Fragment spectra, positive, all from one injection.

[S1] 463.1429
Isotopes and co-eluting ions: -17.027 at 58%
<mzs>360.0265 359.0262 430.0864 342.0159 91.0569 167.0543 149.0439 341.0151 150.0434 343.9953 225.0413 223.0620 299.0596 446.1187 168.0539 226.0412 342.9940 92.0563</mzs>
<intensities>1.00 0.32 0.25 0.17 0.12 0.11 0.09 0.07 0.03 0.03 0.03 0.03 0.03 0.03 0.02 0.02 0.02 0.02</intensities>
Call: Reads as siloxane background ion. This scan alone may not settle the call. Estimated probability 0.93. Retention 4.4 min. Energy setting: 27.

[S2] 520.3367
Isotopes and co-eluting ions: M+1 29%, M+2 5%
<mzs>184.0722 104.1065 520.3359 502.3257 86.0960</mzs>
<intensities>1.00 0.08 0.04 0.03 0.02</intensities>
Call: C26H51NO7P+; most likely C26H50NO7P as [M+H]+. No structure assigned. Estimated probability 0.96. Retention 4.4 min. Energy setting: 27.
Peak assignments: 104.1065: C5H14NO+; 184.0722: C5H15NO4P+; 520.3359: precursor

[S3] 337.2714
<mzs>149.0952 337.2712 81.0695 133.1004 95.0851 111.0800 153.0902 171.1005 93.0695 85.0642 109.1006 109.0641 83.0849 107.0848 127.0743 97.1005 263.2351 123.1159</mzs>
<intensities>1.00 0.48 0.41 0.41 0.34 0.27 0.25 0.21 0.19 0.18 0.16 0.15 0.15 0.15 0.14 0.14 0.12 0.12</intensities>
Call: Ion formula probably C21H37O3+. Estimated probability 0.74. The spectrum may be mixed. Retention 4.4 min. Energy setting: 27.
Peak assignments: 81.0695: C6H9+; 83.0849: C6H11+; 85.0642: C5H9O+; 93.0695: C7H9+; 95.0851: C7H11+; 97.1005: C7H13+; 107.0848: C8H11+; 109.0641: C7H9O+; 109.1006: C8H13+; 111.0800: C7H11O+; 123.1159: C9H15+; 127.0743: C7H11O2+; 133.1004: C10H13+; 149.0952: C10H13O+; 153.0902: C9H13O2+; 171.1005: C9H15O3+; 263.2351: C18H31O+ loss of C3H6O2; 337.2712: precursor

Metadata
Organism: Helicoverpa armigera
Mass spectrometer: Thermo Fusion Tribrid Orbitrap
Treatment: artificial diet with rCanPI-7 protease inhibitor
Time: early response (0.5-6 h)
Medium: artificial diet
Method: positive mode
Material: whole larvae
Run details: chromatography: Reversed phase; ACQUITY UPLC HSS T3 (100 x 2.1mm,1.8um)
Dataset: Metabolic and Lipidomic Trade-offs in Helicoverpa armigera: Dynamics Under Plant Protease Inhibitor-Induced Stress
